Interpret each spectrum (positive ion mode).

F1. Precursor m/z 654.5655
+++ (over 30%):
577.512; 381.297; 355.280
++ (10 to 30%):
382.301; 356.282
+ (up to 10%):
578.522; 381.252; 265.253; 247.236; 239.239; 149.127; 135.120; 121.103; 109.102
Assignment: Ion formula probably C39H76NO6+. A better scan would help confirm this. RT 6.1 min. Collision energy 20.

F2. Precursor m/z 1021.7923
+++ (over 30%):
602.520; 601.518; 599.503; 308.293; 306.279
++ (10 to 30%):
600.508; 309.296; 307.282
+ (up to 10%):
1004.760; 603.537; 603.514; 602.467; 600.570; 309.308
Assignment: Likely formula C59H106NO9P ([M+NH4]+, ion C59H110N2O9P+). Class: Glycerophospholipids. RT 6.0 min. Collision energy 20.
Candidates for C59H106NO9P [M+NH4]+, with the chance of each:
- CCCCCC=CCC=CCCCCCCCC(=O)NCCOP(=O)(O)OCC(COC(=O)CCCCCCCC=CCCCCCCCC)OC(=O)CCCCCCCC=CCC=CCCCCC 0.18
- something else 0.82
Assigned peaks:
- 600.570 C40H74NO2+
- 306.279 C20H36NO+

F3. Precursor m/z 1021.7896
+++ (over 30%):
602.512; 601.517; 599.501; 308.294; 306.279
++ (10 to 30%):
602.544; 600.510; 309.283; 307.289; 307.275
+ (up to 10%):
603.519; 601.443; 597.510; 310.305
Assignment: Likely formula C59H106NO9P ([M+NH4]+, ion C59H110N2O9P+). Class: Glycerophospholipids. RT 6.0 min. Collision energy 20.
Candidates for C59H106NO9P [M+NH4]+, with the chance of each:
- CCCCCC=CCC=CCCCCCCCC(=O)NCCOP(=O)(O)OCC(COC(=O)CCCCCCCC=CCCCCCCCC)OC(=O)CCCCCCCC=CCC=CCCCCC 0.18
- something else 0.82
Assigned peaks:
- 602.512 C38H68NO4+
- 600.510 C35H71NO4P+
- 308.294 C20H38NO+
- 306.279 C20H36NO+

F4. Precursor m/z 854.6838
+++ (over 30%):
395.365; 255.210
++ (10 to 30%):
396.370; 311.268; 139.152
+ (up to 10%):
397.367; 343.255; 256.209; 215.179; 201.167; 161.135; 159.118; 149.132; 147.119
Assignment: [M+NH4]+ of C53H88O7; a weak lead is CCCCCCC=CCC=CCCCCCCCC(=O)OCC1OC(OC2CCC3(C)C(=CCC4C3CCC3(C)C(C(C)C=CC(C)C(C)C)CCC43)C2)C(O)C(O)C1O or something close to it. Class: Steroids and steroid derivatives. RT 6.1 min. Collision energy 20.
Candidates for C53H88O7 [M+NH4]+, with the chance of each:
- C=C(C)C(CC)CCC(C)C1CCC2C3CC=C4CC(OC5OC(COC(=O)CCCCCCCC=CCC=CCCCCC)C(O)C(O)C5O)CCC4(C)C3CCC12C 0.10
- CCCCCCC=CCC=CCCCCCCCC(=O)OCC1OC(OC2CCC3(C)C(=CCC4C3CCC3(C)C(C(C)C=CC(C)C(C)C)CCC43)C2)C(O)C(O)C1O 0.06
- something else 0.84
Assigned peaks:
- 395.365 C29H47+
- 255.210 C19H27+
- 215.179 C16H23+
- 159.118 C12H15+
- 149.132 C11H17+

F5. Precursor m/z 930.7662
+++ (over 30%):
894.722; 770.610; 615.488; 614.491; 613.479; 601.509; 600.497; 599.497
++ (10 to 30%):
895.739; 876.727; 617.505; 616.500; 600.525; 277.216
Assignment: Ion formula C57H102NO8+; adduct and structure open. Class: Glycerolipids. What was isolated is the M+2 isotope of that ion. RT 6.0 min. Collision energy 20.

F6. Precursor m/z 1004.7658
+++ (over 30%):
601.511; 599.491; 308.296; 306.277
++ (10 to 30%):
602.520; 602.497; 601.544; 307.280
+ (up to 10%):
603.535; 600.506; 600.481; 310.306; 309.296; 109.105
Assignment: Ion formula C59H107NO9P+; adduct and structure open. Class: Glycerophospholipids. RT 6.0 min. Collision energy 20.
Assigned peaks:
- 603.535 C39H71O4+
- 308.296 C20H38NO+

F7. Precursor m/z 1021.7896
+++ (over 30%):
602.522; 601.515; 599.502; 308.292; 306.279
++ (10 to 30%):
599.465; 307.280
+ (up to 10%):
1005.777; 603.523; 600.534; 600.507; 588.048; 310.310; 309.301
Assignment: Likely formula C59H106NO9P ([M+NH4]+, ion C59H110N2O9P+). RT 6.0 min. Collision energy 20.
Candidates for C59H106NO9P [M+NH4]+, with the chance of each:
- CCCCCC=CCC=CCCCCCCCC(=O)NCCOP(=O)(O)OCC(COC(=O)CCCCCCCC=CCCCCCCCC)OC(=O)CCCCCCCC=CCC=CCCCCC 0.18
- something else 0.82
Assigned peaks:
- 310.310 C20H40NO+
- 306.279 C20H36NO+

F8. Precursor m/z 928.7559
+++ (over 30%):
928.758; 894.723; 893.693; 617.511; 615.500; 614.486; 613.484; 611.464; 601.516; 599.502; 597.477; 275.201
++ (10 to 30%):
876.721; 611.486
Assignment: Ion formula C57H102NO8+; adduct and structure open. A better scan would help confirm this. RT 6.0 min. Collision energy 20.
Assigned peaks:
- 928.758 C57H102NO8+ (precursor)
- 894.723 C56H96NO7+ (loss of CH6O)
- 876.721 C57H96O6+•
- 617.511 C39H69O5+
- 615.500 C39H67O5+
- 613.484 C39H65O5+
- 611.486 C36H67O7+
- 611.464 C39H63O5+
- 601.516 C39H69O4+
- 599.502 C39H67O4+
- 597.477 C38H63NO4+•
- 275.201 C18H27O2+

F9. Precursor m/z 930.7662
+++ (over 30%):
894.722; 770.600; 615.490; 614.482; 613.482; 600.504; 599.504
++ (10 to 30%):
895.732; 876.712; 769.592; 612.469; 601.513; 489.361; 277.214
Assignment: Ion formula C57H102NO8+; adduct and structure open. What was isolated is the M+2 isotope of that ion. RT 6.0 min. Collision energy 20.

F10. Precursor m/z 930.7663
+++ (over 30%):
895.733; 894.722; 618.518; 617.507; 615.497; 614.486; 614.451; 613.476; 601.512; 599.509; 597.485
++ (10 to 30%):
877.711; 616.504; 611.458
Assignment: Ion formula probably C57H102NO8+. What was isolated is the M+2 isotope of that ion. RT 6.0 min. Collision energy 20.

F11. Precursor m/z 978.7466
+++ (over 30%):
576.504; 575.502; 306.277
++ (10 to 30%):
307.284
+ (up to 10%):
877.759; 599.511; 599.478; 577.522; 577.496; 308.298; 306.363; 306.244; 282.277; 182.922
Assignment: Ion formula C57H105NO9P+; adduct and structure open. RT 6.0 min. Collision energy 20.

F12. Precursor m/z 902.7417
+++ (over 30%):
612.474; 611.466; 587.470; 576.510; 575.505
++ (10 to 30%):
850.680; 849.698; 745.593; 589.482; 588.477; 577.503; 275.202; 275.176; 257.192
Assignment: Ion formula probably C55H100NO8+. RT 6.0 min. Collision energy 20.
Assigned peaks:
- 849.698 C55H93O6+ (loss of 2 H2O + NH3)
- 612.474 C39H64O5+•
- 589.482 C37H65O5+
- 588.477 C37H64O5+•
- 587.470 C37H63O5+
- 577.503 C33H69O7+
- 575.505 C37H67O4+
- 275.202 C18H27O2+
- 257.192 C18H25O+

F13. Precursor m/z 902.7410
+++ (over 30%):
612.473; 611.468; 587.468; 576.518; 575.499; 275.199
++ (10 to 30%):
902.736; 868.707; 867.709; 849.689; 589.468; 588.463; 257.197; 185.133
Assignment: Ion formula C55H100NO8+; adduct and structure open. RT 6.0 min. Collision energy 20.

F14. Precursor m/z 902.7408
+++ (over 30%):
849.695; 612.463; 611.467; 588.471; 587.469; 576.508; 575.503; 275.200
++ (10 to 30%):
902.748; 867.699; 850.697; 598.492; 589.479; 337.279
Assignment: Ion formula probably C55H100NO8+. RT 6.0 min. Collision energy 20.
Assigned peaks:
- 902.748 C55H100NO8+ (precursor)
- 849.695 C55H93O6+ (loss of 2 H2O + NH3)
- 612.463 C35H64O8+•
- 598.492 C39H66O4+•
- 588.471 C37H64O5+•
- 587.469 C37H63O5+
- 576.508 C37H68O4+•
- 575.503 C37H67O4+
- 275.200 C18H27O2+

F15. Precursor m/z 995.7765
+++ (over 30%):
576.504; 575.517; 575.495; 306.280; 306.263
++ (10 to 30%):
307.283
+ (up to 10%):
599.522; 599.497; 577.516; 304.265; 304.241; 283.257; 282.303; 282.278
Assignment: Likely formula C57H104NO9P ([M+NH4]+, ion C57H108N2O9P+). Class: Glycerophospholipids. RT 6.0 min. Collision energy 20.
Candidates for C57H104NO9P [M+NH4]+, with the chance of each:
- CCCCCC=CCC=CCCCCCCCC(=O)NCCOP(=O)(O)OCC(COC(=O)CCCCCCCCCCCCCCC)OC(=O)CCCCCCCC=CCC=CCCCCC 0.30
- CCCCCC=CCC=CCCCCCCCC(=O)NCCOP(=O)(O)OCC(COC(=O)CCCCCCCC=CCC=CCCCCC)OC(=O)CCCCCCCCCCCCCCC 0.23
- something else 0.47
Assigned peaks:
- 599.522 C36H71O6+
- 306.280 C20H36NO+
- 306.263 C16H36NO4+
- 304.265 C20H34NO+
- 282.278 C18H36NO+

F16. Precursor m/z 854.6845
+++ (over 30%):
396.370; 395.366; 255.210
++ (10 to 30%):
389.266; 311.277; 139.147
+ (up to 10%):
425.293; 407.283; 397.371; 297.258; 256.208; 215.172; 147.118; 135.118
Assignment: [M+NH4]+ of C53H88O7; a weak lead is CCCCCCC=CCC=CCCCCCCCC(=O)OCC1OC(OC2CCC3(C)C(=CCC4C3CCC3(C)C(C(C)C=CC(C)C(C)C)CCC43)C2)C(O)C(O)C1O or something close to it. Class: Steroids and steroid derivatives. RT 6.0 min. Collision energy 20.
Candidates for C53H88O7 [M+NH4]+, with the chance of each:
- C=C(C)C(CC)CCC(C)C1CCC2C3CC=C4CC(OC5OC(COC(=O)CCCCCCCC=CCC=CCCCCC)C(O)C(O)C5O)CCC4(C)C3CCC12C 0.10
- CCCCCCC=CCC=CCCCCCCCC(=O)OCC1OC(OC2CCC3(C)C(=CCC4C3CCC3(C)C(C(C)C=CC(C)C(C)C)CCC43)C2)C(O)C(O)C1O 0.06
- something else 0.84
Assigned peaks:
- 395.366 C29H47+
- 297.258 C22H33+
- 255.210 C19H27+
- 139.147 C10H19+

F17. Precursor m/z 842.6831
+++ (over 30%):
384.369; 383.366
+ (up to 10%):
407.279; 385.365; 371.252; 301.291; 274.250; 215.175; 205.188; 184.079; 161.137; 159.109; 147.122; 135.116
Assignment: Likely formula C52H88O7 ([M+NH4]+, ion C52H92NO7+). A better scan would help confirm this. RT 6.1 min. Collision energy 20.
Assigned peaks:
- 383.366 C28H47+

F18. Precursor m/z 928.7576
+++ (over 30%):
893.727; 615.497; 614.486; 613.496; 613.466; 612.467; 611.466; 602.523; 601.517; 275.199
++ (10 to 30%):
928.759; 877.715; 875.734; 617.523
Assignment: Ion formula probably C57H102NO8+. RT 6.1 min. Collision energy 20.
Assigned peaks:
- 928.759 C57H102NO8+ (precursor)
- 893.727 C57H97O7+ (loss of H2O + NH3)
- 877.715 C56H95NO6+•
- 875.734 C54H99O8+ (loss of C3H3N)
- 615.497 C39H67O5+
- 613.466 C35H65O8+
- 611.466 C39H63O5+
- 602.523 C39H70O4+•
- 601.517 C39H69O4+
- 275.199 C18H27O2+

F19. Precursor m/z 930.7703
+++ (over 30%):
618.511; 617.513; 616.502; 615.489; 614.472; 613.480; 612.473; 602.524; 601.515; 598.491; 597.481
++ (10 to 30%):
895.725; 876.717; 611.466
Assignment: Ion formula probably C57H104NO8+. RT 6.0 min. Collision energy 20.
Assigned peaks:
- 876.717 C57H96O6+•
- 618.511 C38H68NO5+
- 617.513 C39H69O5+
- 616.502 C39H68O5+•
- 615.489 C38H65NO5+•
- 613.480 C39H65O5+
- 612.473 C39H64O5+•
- 602.524 C39H70O4+•

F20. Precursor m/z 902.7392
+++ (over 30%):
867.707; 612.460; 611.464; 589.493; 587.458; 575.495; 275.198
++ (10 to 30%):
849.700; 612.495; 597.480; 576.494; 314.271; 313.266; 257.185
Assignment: Ion formula C55H100NO8+; adduct and structure open. A better scan would help confirm this. RT 6.0 min. Collision energy 20.

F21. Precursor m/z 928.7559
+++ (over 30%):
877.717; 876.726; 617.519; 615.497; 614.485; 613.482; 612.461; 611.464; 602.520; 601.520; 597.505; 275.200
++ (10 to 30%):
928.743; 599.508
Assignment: Ion formula C57H102NO8+; adduct and structure open. Class: Glycerolipids. A better scan would help confirm this. RT 6.1 min. Collision energy 20.
Assigned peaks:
- 877.717 C56H95NO6+•
- 876.726 C53H98NO8+ (loss of C4H4)
- 615.497 C39H67O5+
- 613.482 C39H65O5+
- 612.461 C38H62NO5+
- 611.464 C39H63O5+
- 601.520 C39H69O4+
- 275.200 C18H27O2+

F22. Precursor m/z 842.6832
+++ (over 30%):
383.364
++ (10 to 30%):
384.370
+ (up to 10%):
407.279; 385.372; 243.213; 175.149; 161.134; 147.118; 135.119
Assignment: Ion formula probably C52H92NO7+. A better scan would help confirm this. RT 6.0 min. Collision energy 20.

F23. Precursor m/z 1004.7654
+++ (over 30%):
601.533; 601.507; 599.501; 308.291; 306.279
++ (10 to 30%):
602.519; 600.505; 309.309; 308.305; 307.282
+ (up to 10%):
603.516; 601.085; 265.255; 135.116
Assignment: Ion formula probably C59H107NO9P+. Another ion of the same compound would help confirm this. RT 6.0 min. Collision energy 20.
Assigned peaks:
- 599.501 C39H67O4+
- 306.279 C20H36NO+

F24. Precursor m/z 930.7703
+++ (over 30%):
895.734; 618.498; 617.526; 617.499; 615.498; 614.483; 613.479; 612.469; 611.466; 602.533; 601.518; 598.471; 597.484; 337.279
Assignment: Ion formula probably C57H104NO8+. RT 6.0 min. Collision energy 20.
Assigned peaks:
- 895.734 C57H99O7+ (loss of H2O + NH3)
- 617.499 C35H69O8+
- 615.498 C39H67O5+
- 613.479 C39H65O5+
- 602.533 C35H72NO6+
- 601.518 C39H69O4+
- 598.471 C34H64NO7+

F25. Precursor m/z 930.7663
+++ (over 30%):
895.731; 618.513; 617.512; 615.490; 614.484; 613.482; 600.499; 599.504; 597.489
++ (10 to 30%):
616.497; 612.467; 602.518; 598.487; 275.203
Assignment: Ion formula C57H102NO8+; adduct and structure open. What was isolated is the M+2 isotope of that ion. RT 6.0 min. Collision energy 20.

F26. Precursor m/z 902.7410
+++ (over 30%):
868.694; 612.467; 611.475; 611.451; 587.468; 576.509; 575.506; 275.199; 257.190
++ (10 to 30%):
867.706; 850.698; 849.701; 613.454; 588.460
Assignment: Ion formula C55H100NO8+; adduct and structure open. Class: Glycerolipids. A better scan would help confirm this. RT 6.0 min. Collision energy 20.
Assigned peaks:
- 867.706 C55H95O7+ (loss of H2O + NH3)
- 849.701 C55H93O6+ (loss of 2 H2O + NH3)
- 613.454 C34H63NO8+•
- 611.475 C35H65NO7+•
- 611.451 C35H63O8+
- 588.460 C36H62NO5+
- 587.468 C37H63O5+
- 576.509 C37H68O4+•
- 575.506 C37H67O4+
- 275.199 C18H27O2+
- 257.190 C18H25O+

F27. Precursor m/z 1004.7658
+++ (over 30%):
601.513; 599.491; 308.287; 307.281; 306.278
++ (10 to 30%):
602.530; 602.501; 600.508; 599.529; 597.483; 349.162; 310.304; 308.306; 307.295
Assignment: Likely formula C59H106NO9P ([M+H]+, ion C59H107NO9P+). Class: Glycerophospholipids. RT 6.0 min. Collision energy 20.
Candidates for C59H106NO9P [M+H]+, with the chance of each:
- CCCCCC=CCC=CCCCCCCCC(=O)NCCOP(=O)(O)OCC(COC(=O)CCCCCCCC=CCCCCCCCC)OC(=O)CCCCCCCC=CCC=CCCCCC 0.18
- CCCCCC=CCC=CCCCCCCCCCC(=O)OC(COC(=O)CCCCC=CCCCCCCCCC)COP(=O)(O)OCCNC(=O)CCCCCCCC=CCC=CCCCCC 0.03
- something else 0.79
Assigned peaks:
- 600.508 C35H71NO4P+
- 306.278 C20H36NO+

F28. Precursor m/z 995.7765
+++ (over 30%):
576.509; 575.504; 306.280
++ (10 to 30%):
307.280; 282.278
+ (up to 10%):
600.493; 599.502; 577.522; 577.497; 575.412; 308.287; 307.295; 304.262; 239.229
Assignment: Likely formula C57H104NO9P ([M+NH4]+, ion C57H108N2O9P+). Class: Glycerophospholipids. RT 6.0 min. Collision energy 20.
Candidates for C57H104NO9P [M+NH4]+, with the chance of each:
- CCCCCC=CCC=CCCCCCCCC(=O)NCCOP(=O)(O)OCC(COC(=O)CCCCCCCCCCCCCCC)OC(=O)CCCCCCCC=CCC=CCCCCC 0.30
- CCCCCC=CCC=CCCCCCCCC(=O)NCCOP(=O)(O)OCC(COC(=O)CCCCCCCC=CCC=CCCCCC)OC(=O)CCCCCCCCCCCCCCC 0.23
- something else 0.47
Assigned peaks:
- 306.280 C20H36NO+
- 282.278 C18H36NO+

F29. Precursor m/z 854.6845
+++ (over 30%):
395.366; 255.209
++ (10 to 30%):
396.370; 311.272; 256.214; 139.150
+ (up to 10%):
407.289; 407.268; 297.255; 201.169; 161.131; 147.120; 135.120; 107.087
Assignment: [M+NH4]+ of C53H88O7; a weak lead is CCCCCCC=CCC=CCCCCCCCC(=O)OCC1OC(OC2CCC3(C)C(=CCC4C3CCC3(C)C(C(C)C=CC(C)C(C)C)CCC43)C2)C(O)C(O)C1O or something close to it. Class: Steroids and steroid derivatives. RT 6.0 min. Collision energy 20.
Candidates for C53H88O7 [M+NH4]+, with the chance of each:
- C=C(C)C(CC)CCC(C)C1CCC2C3CC=C4CC(OC5OC(COC(=O)CCCCCCCC=CCC=CCCCCC)C(O)C(O)C5O)CCC4(C)C3CCC12C 0.10
- CCCCCCC=CCC=CCCCCCCCC(=O)OCC1OC(OC2CCC3(C)C(=CCC4C3CCC3(C)C(C(C)C=CC(C)C(C)C)CCC43)C2)C(O)C(O)C1O 0.06
- something else 0.84
Assigned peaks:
- 395.366 C29H47+
- 311.272 C23H35+
- 255.209 C19H27+

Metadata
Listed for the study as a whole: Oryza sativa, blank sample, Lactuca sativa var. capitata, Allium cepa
Acquired on: Waters Xevo G2 Q-Tof
This injection: organism: Glycine max; tissue: seed; cultivar: Enrei
Study: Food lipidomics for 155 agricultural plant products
